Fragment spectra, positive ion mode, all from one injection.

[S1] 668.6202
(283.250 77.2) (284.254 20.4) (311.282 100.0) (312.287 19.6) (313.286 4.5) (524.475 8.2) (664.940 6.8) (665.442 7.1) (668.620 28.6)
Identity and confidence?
Best ion formula, uncertain: C41H82NO5+. A better scan would help confirm this. Observed at 399 s.

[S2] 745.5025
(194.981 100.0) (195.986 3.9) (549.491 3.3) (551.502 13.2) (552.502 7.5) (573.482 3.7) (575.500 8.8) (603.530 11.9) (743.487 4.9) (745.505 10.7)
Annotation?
Best ion formula, uncertain: C38H75NaO10P+. Observed at 389 s.
Annotated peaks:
  575.500 C35H68NaO4+
  603.530 C37H72NaO4+
  745.505 C38H75NaO10P+ (precursor)

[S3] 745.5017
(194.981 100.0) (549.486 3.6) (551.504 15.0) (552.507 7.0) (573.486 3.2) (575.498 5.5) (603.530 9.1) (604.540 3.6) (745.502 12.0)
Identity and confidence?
Best ion formula, uncertain: C38H75NaO10P+. Another ion of the same compound would help confirm this. Observed at 400 s.
Annotated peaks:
  551.504 C35H67O4+
  745.502 C38H75NaO10P+ (precursor)

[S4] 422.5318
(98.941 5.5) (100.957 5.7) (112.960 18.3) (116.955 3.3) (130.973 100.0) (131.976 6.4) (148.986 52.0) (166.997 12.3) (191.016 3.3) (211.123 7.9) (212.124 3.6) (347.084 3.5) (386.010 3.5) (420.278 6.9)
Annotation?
Reads as inorganic or metal-containing ion. Observed at 294 s.

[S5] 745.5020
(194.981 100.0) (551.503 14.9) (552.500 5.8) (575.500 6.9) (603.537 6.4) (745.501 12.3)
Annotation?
Best ion formula, uncertain: C38H75NaO10P+. Observed at 405 s.
Annotated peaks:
  575.500 C35H68NaO4+
  745.501 C38H75NaO10P+ (precursor)

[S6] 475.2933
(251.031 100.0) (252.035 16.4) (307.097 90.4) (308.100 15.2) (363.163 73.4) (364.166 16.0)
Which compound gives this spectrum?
Best ion formula, uncertain: C26H35N8O+. Another ion of the same compound would help confirm this. Much of the strong signal is not assigned to this ion. Observed at 343 s.

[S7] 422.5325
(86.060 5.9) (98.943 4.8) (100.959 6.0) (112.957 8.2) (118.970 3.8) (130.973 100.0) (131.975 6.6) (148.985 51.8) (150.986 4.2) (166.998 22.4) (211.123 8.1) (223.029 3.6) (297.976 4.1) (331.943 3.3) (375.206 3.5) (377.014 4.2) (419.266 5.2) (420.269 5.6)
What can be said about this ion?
Reads as inorganic or metal-containing ion. Observed at 291 s.

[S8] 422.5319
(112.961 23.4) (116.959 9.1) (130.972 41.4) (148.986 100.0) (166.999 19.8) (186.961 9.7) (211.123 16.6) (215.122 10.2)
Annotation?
Reads as inorganic or metal-containing ion. Observed at 328 s.

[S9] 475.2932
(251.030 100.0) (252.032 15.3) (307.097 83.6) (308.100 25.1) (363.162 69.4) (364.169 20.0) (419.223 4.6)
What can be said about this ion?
Best ion formula, uncertain: C26H35N8O+. Another ion of the same compound would help confirm this. Much of the strong signal is not assigned to this ion. Observed at 353 s.

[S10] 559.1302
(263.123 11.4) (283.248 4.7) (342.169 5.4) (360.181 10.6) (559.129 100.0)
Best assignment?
Best ion formula, uncertain: C26H25ClN6NaO3S+. A better scan would help confirm this. Observed at 375 s.
Annotated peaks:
  342.169 C19H21N5Na+
  360.181 C21H22N5O+
  559.129 C26H25ClN6NaO3S+ (precursor)
Structure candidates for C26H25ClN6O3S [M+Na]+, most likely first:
  N#CCCN(C1CCCC1)S(=O)(=O)c1ccc(Nc2ncc3c(n2)-c2ccc(Cl)cc2NC(=O)C3)cc1, p=0.08
  [C-]#[N+]CCN(C1CCCC1)S(=O)(=O)c1ccc(Nc2ncc3c(n2)-c2ccc(Cl)cc2NC(=O)C3)cc1, p=0.03
  not listed, p=0.89

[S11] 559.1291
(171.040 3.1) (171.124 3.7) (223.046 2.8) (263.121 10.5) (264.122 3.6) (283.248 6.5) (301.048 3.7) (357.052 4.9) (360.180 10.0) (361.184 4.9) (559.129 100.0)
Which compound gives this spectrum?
Best ion formula, uncertain: C26H25ClN6NaO3S+. A better scan would help confirm this. Observed at 370 s.
Annotated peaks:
  171.124 C7H15N4O+
  223.046 C6H9ClN6Na+
  263.121 C14H19N2OS+
  559.129 C26H25ClN6NaO3S+ (precursor)
Structure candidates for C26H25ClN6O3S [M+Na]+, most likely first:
  N#CCCN(C1CCCC1)S(=O)(=O)c1ccc(Nc2ncc3c(n2)-c2ccc(Cl)cc2NC(=O)C3)cc1, p=0.08
  [C-]#[N+]CCN(C1CCCC1)S(=O)(=O)c1ccc(Nc2ncc3c(n2)-c2ccc(Cl)cc2NC(=O)C3)cc1, p=0.03
  not listed, p=0.89

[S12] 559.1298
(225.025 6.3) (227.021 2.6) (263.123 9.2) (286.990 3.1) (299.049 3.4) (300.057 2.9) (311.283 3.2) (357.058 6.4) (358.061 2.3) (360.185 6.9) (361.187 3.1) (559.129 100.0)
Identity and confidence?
Best ion formula, uncertain: C26H25ClN6NaO3S+. A better scan would help confirm this. Observed at 374 s.
Structure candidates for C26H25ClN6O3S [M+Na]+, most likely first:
  N#CCCN(C1CCCC1)S(=O)(=O)c1ccc(Nc2ncc3c(n2)-c2ccc(Cl)cc2NC(=O)C3)cc1, p=0.08
  [C-]#[N+]CCN(C1CCCC1)S(=O)(=O)c1ccc(Nc2ncc3c(n2)-c2ccc(Cl)cc2NC(=O)C3)cc1, p=0.03
  not listed, p=0.89

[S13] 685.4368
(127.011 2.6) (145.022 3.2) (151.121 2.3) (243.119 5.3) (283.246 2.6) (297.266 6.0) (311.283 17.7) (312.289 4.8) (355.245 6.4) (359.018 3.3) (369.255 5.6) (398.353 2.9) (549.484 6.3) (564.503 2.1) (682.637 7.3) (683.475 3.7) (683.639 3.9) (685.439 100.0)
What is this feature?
The ion is C42H63NaO4P+. Another ion of the same compound would help confirm this. Observed at 419 s.

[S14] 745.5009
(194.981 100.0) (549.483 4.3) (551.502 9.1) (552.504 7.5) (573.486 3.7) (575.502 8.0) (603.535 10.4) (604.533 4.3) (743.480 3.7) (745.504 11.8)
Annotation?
Best ion formula, uncertain: C38H75NaO10P+. Observed at 398 s.

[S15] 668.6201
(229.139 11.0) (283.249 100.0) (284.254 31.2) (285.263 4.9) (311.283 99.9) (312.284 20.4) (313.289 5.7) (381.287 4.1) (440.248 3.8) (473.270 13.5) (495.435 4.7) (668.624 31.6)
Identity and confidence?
Best ion formula, uncertain: C41H82NO5+. The call may need more than this one scan. Observed at 366 s.

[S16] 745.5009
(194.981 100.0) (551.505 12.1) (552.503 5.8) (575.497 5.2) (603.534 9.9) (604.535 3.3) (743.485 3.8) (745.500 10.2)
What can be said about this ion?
Best ion formula, uncertain: C38H75NaO10P+. Observed at 391 s.
Annotated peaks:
  551.505 C35H67O4+
  603.534 C37H72NaO4+
  745.500 C38H75NaO10P+ (precursor)

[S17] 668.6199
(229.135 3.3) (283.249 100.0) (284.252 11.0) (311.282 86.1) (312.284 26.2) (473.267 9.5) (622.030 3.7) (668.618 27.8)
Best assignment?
Best ion formula, uncertain: C41H82NO5+. The call may need more than this one scan. Observed at 369 s.

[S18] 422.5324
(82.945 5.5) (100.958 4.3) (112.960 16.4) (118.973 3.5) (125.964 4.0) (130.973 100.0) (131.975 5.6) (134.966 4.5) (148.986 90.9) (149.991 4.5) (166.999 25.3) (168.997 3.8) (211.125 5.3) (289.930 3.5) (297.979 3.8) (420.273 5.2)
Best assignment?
Reads as inorganic or metal-containing ion. Observed at 289 s.

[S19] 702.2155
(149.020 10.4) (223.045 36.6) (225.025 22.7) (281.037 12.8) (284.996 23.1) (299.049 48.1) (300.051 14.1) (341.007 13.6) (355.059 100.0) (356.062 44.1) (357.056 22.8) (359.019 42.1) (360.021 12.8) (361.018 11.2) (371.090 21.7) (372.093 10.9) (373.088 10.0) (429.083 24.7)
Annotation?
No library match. Formula candidates: C32H36N3O15+ (score 0.31, explains 95%). Observed at 413 s.

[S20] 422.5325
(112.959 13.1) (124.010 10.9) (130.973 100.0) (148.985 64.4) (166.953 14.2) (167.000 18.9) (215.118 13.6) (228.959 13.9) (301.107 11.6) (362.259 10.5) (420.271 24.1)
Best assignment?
Reads as inorganic or metal-containing ion. Observed at 327 s.

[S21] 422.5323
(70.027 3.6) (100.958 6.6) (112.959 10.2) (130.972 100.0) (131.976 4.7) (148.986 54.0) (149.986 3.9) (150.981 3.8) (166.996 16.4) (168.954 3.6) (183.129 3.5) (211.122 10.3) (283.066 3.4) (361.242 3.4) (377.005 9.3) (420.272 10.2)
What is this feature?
Reads as inorganic or metal-containing ion. Observed at 295 s.

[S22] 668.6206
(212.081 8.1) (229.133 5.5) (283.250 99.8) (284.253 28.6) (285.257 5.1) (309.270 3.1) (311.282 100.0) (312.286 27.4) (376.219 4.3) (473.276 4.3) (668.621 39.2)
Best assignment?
Best ion formula, uncertain: C41H82NO5+. The call may need more than this one scan. Observed at 368 s.

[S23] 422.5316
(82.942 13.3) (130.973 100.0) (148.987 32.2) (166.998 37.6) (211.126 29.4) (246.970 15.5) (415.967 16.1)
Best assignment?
Reads as inorganic or metal-containing ion. Observed at 330 s.

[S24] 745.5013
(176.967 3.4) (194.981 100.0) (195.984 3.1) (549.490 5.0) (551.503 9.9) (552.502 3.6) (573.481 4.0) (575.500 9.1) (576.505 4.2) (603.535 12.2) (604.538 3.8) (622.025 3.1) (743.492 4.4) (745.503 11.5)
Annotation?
Best ion formula, uncertain: C38H75NaO10P+. Observed at 378 s.
Annotated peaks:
  575.500 C35H68NaO4+
  745.503 C38H75NaO10P+ (precursor)

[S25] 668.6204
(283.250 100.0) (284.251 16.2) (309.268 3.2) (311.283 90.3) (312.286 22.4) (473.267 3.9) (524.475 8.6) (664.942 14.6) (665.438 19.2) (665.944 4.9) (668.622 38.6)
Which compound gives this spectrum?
Best ion formula, uncertain: C41H82NO5+. A better scan would help confirm this. Observed at 397 s.

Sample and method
Source given for the study: Skin microbe isolates
MS platform: impact HD
Medium: TSB
Material: culture extract of skin isolate
Setting: human skin isolate
Extract: SPE HLB, 100% MeOH elution
Data set: Human Skin Microbiome Isolates
Accession: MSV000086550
